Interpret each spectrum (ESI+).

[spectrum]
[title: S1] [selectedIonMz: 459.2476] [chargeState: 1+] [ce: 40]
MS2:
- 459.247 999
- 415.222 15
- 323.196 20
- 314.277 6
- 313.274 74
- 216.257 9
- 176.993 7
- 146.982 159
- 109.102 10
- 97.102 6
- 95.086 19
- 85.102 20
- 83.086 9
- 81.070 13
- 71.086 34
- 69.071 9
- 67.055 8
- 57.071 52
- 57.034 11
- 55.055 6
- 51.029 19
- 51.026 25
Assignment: Tentative composition C21H41NaO7P+. Likely class: Glycerophospholipids. Retention time: 9.6 min.
Peaks: 57.034 C3H5O+ | 57.071 C4H9+ | 67.055 C5H7+ | 69.071 C5H9+ | 71.086 C5H11+ | 81.070 C6H9+ | 83.086 C6H11+ | 85.102 C6H13+ | 95.086 C7H11+ | 109.102 C8H13+ | 146.982 C2H5NaO4P+ | 176.993 C3H7NaO5P+ | 313.274 C19H37O3+ | 415.222 C19H37NaO6P+ loss of C2H4O | 459.247 C21H41NaO7P+ (precursor)
Structure candidates for C21H41O7P [M+Na]+, most likely first: CCCCCCCCCCCCCCCC(=O)OCC(O)COP1(=O)OCCO1 (in silico): 12% | not listed: 88%

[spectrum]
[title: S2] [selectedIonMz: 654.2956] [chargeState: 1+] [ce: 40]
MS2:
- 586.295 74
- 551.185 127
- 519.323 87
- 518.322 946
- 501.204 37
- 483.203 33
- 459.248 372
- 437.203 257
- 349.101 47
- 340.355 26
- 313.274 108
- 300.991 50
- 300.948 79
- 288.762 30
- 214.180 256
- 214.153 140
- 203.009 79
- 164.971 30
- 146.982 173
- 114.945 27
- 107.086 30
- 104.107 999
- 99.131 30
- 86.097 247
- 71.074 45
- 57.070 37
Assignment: By mass alone: 104.107 C5H14NO+, 86.097 C5H12N+. Often a marker: 104.107 (choline), 86.097 (leucine or isoleucine immonium); isomers are possible. Retention time: 9.6 min.

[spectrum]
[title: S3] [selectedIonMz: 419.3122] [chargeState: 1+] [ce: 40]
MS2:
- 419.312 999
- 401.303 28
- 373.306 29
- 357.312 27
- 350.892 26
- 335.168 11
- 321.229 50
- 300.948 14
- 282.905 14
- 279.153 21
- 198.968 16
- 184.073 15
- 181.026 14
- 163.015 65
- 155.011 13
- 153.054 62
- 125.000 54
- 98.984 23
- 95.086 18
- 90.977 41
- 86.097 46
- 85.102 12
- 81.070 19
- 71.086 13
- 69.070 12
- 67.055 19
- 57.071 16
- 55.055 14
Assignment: Neutral losses: H2O to 401.303, CH2O2 to 373.306. By mass alone: 95.086 C7H11+, 86.097 C5H12N+, 85.102 C6H13+, 81.070 C6H9+, 71.086 C5H11+, 69.070 C5H9+, 67.055 C5H7+, 57.071 C4H9+, 55.055 C4H7+. Retention time: 9.6 min.

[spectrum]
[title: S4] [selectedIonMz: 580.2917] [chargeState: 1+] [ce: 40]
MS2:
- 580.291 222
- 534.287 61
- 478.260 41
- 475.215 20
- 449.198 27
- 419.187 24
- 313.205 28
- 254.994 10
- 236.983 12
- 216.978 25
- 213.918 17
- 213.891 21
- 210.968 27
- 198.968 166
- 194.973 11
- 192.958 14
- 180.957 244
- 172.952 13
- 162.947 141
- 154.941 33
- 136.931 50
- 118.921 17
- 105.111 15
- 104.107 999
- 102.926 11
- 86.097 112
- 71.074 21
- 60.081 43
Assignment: By mass alone: 104.107 C5H14NO+, 86.097 C5H12N+. Often a marker: 104.107 (choline); isomers are possible. Retention time: 9.6 min.

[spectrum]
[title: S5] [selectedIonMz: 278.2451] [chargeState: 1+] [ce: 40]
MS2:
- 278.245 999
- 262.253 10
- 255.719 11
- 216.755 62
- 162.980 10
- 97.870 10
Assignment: Composition C16H33NNaO+; not identified further. Another ion of the same compound would help confirm this. Retention time: 9.6 min.

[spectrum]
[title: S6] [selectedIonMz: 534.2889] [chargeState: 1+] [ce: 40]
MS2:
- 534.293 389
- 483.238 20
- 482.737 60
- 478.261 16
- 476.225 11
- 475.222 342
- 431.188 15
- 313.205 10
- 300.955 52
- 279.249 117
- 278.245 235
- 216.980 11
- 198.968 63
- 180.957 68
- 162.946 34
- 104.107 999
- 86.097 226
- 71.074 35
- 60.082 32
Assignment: By mass alone: 104.107 C5H14NO+, 86.097 C5H12N+. Often a marker: 104.107 (choline), 86.097 (leucine or isoleucine immonium); isomers are possible. Retention time: 9.6 min.

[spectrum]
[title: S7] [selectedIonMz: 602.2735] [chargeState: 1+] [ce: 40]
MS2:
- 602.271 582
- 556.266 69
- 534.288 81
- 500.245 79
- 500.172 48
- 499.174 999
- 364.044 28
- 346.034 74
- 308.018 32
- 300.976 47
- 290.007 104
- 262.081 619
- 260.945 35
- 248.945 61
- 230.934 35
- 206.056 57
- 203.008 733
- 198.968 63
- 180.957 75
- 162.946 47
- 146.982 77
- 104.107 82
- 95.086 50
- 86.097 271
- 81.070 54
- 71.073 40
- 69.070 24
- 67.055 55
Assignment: By mass alone: 104.107 C5H14NO+, 86.097 C5H12N+, 81.070 C6H9+, 67.055 C5H7+. Often a marker: 86.097 (leucine or isoleucine immonium); isomers are possible. Retention time: 9.6 min.

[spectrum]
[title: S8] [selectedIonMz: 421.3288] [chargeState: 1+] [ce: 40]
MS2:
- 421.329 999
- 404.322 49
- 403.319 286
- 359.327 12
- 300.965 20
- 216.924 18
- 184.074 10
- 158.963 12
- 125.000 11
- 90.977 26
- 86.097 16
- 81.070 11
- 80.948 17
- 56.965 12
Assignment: Neutral losses: H2O to 403.319. By mass alone: 86.097 C5H12N+. Formula candidates: C21H45N2O6+ 0.46. Retention time: 9.6 min.

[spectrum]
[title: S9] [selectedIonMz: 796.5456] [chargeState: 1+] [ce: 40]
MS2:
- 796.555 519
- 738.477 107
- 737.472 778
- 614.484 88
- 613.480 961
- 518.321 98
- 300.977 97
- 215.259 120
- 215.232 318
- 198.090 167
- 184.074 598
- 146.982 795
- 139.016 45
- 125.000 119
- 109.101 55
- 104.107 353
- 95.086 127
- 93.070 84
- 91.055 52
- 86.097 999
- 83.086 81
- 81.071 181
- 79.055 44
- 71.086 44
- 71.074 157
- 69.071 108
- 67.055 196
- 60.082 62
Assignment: Neutral losses: C3H9N to 737.472. By mass alone: 109.101 C8H13+, 104.107 C5H14NO+, 95.086 C7H11+, 93.070 C7H9+, 91.055 C7H7+, 86.097 C5H12N+, 83.086 C6H11+, 81.071 C6H9+, 69.071 C5H9+, 67.055 C5H7+, 60.082 C3H10N+. Often a marker: 104.107 (choline); isomers are possible. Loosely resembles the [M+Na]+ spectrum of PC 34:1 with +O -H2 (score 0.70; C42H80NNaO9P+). Retention time: 9.6 min.

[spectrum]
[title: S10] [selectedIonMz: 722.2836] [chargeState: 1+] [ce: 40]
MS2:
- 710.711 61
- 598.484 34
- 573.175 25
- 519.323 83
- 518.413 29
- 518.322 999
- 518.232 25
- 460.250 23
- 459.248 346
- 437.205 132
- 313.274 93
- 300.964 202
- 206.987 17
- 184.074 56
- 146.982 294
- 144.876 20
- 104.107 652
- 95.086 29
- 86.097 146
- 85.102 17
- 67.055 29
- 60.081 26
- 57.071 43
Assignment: By mass alone: 104.107 C5H14NO+, 86.097 C5H12N+. Often a marker: 104.107 (choline); isomers are possible. Retention time: 9.6 min.

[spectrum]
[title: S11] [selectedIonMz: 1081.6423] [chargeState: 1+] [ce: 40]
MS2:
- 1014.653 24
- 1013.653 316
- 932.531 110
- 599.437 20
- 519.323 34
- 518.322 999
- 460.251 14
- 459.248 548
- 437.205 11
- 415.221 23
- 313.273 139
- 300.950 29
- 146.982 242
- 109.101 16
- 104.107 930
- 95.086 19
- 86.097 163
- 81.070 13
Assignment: By mass alone: 104.107 C5H14NO+, 86.097 C5H12N+. Often a marker: 104.107 (choline), 86.097 (leucine or isoleucine immonium); isomers are possible. Retention time: 9.6 min.

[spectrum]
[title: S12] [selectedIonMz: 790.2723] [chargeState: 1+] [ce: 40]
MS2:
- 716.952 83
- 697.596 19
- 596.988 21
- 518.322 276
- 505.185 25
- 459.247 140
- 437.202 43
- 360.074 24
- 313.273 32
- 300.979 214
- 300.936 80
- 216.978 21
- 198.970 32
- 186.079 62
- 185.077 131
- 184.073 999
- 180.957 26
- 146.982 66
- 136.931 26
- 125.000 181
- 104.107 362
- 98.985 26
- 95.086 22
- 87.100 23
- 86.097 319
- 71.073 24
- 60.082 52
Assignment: By mass alone: 104.107 C5H14NO+, 86.097 C5H12N+, 60.082 C3H10N+. Often a marker: 104.107 (choline); isomers are possible. Retention time: 9.6 min.

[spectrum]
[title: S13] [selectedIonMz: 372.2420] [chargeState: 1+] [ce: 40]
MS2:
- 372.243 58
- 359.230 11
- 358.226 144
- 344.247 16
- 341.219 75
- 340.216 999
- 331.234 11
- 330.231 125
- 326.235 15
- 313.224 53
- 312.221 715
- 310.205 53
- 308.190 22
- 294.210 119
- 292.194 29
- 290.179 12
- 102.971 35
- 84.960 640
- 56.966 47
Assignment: Neutral losses: CH4O to 340.216, C2H2O to 330.231, C2H4O2 to 312.221. Retention time: 9.6 min.

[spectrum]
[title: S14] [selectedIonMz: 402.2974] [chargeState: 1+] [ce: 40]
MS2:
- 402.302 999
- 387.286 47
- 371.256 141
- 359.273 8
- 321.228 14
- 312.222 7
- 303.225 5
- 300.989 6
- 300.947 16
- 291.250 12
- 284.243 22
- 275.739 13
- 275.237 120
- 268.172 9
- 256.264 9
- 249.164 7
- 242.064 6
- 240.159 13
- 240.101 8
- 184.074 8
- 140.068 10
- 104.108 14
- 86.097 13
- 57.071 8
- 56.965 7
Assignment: Neutral losses: CH5N to 371.256. By mass alone: 104.108 C5H14NO+, 86.097 C5H12N+, 57.071 C4H9+. Retention time: 9.6 min.

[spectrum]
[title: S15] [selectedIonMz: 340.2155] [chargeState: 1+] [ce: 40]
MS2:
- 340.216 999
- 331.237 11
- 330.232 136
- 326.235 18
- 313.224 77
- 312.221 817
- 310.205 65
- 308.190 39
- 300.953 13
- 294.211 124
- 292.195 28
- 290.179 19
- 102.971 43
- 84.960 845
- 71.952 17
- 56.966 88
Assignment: Neutral losses: CO to 312.221, CH2O2 to 294.211. Retention time: 9.6 min.

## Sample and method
Species: Triticum aestivum
Instrument: Thermo Q Exactive HF-X Orbitrap
Material: grain
Method: positive polarity, C18
Extract: 80% methanol
Strain: Zhoumai 22
This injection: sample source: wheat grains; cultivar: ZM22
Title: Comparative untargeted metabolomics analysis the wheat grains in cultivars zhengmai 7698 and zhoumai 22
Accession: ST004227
